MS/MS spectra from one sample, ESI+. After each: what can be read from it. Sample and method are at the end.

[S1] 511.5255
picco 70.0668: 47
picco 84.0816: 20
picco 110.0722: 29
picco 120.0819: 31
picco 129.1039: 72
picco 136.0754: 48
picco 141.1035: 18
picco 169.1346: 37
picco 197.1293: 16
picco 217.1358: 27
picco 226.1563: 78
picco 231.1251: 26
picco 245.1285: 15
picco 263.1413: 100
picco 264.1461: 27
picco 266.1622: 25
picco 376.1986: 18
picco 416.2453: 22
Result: By mass alone: 84.0816 C5H10N+. Often a marker: 84.0816 (lysine or pipecolate immonium); isomers are possible. RT 237 s.

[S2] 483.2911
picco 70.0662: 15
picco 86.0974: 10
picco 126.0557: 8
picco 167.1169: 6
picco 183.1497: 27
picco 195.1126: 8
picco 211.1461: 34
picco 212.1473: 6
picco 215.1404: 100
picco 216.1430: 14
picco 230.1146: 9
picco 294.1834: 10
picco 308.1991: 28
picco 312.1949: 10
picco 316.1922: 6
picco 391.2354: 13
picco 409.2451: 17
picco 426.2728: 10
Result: By mass alone: 126.0557 C6H8NO2+. RT 237 s.

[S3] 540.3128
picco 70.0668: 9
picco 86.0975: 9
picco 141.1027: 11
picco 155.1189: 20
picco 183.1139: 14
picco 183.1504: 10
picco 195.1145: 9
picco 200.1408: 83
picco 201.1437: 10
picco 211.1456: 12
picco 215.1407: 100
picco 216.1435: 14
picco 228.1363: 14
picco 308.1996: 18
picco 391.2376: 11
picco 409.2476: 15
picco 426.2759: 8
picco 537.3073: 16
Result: By mass alone: 141.1027 C7H13N2O+. RT 240 s.

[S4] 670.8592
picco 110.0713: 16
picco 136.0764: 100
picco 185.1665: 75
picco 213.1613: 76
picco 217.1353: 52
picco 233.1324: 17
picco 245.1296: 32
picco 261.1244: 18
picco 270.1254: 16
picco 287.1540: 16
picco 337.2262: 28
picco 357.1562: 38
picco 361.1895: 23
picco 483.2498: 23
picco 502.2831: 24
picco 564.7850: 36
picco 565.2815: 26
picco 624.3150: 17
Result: By mass alone: 136.0764 C8H10NO+. Often a marker: 136.0764 (tyrosine immonium); isomers are possible. RT 249 s.

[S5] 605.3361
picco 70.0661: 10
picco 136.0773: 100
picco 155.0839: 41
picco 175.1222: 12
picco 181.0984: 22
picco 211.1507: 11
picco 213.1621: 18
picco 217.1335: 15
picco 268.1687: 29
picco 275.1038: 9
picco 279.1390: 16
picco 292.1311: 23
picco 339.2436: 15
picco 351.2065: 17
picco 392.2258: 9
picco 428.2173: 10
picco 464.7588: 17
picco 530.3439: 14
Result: No annotation. RT 250 s.

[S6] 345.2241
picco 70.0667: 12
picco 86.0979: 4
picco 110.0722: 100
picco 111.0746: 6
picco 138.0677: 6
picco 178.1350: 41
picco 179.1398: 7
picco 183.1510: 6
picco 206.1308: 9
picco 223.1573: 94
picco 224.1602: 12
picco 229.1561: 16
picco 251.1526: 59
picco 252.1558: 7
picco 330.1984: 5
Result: Likely magnesium adduct ion: MgC13H34N2O5Na+. Estimated probability 0.51. RT 251 s.

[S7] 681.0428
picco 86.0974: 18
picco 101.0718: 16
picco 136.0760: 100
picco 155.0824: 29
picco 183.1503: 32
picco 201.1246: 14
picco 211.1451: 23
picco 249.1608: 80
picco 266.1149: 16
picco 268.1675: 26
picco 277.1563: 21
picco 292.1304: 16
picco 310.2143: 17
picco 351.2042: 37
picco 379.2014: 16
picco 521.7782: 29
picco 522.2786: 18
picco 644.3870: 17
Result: By mass alone: 136.0760 C8H10NO+, 101.0718 C4H9N2O+. Often a marker: 136.0760 (tyrosine immonium); isomers are possible. RT 254 s.

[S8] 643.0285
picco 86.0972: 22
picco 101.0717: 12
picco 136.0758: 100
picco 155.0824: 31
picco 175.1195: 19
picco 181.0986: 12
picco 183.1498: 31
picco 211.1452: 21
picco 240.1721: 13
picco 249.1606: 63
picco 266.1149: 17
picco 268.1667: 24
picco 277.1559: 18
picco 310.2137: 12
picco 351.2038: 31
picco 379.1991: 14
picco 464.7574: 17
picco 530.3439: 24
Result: By mass alone: 101.0717 C4H9N2O+, 86.0972 C5H12N+. Often a marker: 86.0972 (leucine or isoleucine immonium); isomers are possible. RT 256 s.

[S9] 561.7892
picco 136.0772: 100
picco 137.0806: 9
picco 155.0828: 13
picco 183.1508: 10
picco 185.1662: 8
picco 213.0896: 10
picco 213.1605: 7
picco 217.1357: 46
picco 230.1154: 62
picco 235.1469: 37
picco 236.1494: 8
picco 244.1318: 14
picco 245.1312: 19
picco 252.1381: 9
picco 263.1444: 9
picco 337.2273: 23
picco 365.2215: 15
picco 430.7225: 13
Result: No annotation. RT 260 s.

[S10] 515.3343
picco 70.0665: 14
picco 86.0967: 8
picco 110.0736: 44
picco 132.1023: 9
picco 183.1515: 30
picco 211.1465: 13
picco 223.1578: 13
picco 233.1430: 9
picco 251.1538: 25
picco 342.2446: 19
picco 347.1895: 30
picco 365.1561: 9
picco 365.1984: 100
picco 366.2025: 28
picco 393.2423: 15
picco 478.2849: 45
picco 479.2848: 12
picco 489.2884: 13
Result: By mass alone: 132.1023 C6H14NO2+, 86.0967 C5H12N+. RT 295 s.

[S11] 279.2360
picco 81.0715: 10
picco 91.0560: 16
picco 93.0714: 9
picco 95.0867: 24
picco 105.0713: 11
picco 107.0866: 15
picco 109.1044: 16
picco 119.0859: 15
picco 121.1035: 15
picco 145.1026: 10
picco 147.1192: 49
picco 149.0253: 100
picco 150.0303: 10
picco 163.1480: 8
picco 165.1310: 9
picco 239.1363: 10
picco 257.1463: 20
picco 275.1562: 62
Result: No confident match or formula. RT 446 s.

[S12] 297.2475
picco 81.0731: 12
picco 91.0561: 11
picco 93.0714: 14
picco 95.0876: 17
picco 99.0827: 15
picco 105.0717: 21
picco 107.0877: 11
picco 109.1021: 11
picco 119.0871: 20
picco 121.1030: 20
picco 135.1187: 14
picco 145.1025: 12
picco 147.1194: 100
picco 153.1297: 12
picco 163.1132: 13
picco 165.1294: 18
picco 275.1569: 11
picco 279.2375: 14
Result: Mass differences fit H2O to 279.2375. RT 446 s.

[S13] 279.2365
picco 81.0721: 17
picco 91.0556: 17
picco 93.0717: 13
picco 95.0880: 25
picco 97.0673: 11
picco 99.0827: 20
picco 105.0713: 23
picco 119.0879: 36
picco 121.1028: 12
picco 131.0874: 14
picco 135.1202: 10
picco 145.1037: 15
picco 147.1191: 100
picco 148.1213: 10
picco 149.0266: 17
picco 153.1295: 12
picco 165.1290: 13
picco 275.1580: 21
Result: No annotation. RT 448 s.

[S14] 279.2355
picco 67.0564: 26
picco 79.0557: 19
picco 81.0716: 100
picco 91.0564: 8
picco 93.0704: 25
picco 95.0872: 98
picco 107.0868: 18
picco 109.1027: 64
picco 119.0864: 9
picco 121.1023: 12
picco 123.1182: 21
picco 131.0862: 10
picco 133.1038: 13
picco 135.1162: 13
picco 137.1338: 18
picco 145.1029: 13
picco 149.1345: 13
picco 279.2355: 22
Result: Not annotated. RT 490 s.

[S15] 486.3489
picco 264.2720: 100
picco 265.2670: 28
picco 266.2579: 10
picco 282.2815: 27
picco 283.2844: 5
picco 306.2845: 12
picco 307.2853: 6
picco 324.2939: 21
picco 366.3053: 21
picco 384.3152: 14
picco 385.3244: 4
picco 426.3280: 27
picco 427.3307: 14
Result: Mass differences fit C2H4O2 to 426.3280, C6H10O5 to 324.2939, C6H12O6 to 306.2845. RT 531 s.

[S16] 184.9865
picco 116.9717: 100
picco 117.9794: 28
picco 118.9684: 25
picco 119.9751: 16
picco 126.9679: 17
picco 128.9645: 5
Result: Reads as inorganic or metal-containing ion. Estimated probability 0.80. RT 684 s.

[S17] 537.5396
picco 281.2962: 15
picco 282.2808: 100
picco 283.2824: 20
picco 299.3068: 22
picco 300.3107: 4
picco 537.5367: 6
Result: Best ion formula, uncertain: C34H69N2O2+. RT 717 s.

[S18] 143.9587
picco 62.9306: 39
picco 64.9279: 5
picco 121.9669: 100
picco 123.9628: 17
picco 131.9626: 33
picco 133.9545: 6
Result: Reads as inorganic or metal-containing ion. Estimated probability 0.80. RT 747 s.

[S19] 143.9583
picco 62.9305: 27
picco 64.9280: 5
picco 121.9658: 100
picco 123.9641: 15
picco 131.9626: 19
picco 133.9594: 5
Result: Reads as inorganic or metal-containing ion. Estimated probability 0.80. RT 755 s.

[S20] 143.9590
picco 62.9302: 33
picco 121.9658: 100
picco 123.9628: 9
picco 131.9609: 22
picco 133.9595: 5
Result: Reads as inorganic or metal-containing ion. Estimated probability 0.80. RT 756 s.

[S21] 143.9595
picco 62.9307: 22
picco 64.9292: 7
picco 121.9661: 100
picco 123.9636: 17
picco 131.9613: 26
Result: Reads as inorganic or metal-containing ion. Estimated probability 0.80. RT 761 s.

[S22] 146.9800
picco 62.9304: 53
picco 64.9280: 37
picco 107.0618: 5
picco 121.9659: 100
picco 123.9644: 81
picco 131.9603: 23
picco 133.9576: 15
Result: Reads as inorganic or metal-containing ion. Estimated probability 0.80. RT 773 s.

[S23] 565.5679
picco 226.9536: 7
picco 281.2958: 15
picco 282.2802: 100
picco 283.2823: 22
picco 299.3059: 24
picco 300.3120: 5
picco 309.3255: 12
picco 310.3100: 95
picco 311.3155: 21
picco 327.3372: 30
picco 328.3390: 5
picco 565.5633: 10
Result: Likely N-[2-(hexadecanoylamino)ethyl]octadecanamide, CCCCCCCCCCCCCCCCCC(=O)NCCNC(=O)CCCCCCCCCCCCCCC or a close isomer (C36H72N2O2, [M+H]+). Likely class: Fatty Acyls. Estimated probability 0.73. RT 784 s.
Assigned peaks: 281.2958: C18H37N2+ | 282.2802: C18H36NO+ | 299.3059: C18H39N2O+ | 309.3255: C20H41N2+ | 310.3100: C20H40NO+ | 327.3372: C20H43N2O+ | 565.5633: C36H73N2O2+ precursor
Structure candidates for C36H72N2O2 [M+H]+, most likely first: N-[2-(hexadecanoylamino)ethyl]octadecanamide, CCCCCCCCCCCCCCCCCC(=O)NCCNC(=O)CCCCCCCCCCCCCCC: 0.73 | other: 0.27

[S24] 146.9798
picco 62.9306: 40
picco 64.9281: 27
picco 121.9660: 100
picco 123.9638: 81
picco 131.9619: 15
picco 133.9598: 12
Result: Reads as inorganic or metal-containing ion. Estimated probability 0.80. RT 786 s.

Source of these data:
Source given for the study: food metagenome
MS platform: maXis
This injection: material: food and beverage; extract: ethanol; method: C18 RP-UHPLC, Bruker maXis Impact Q-TOF, positive mode LC-MS/MS
Project: Global Foodomics dataset 3500
Tags: food
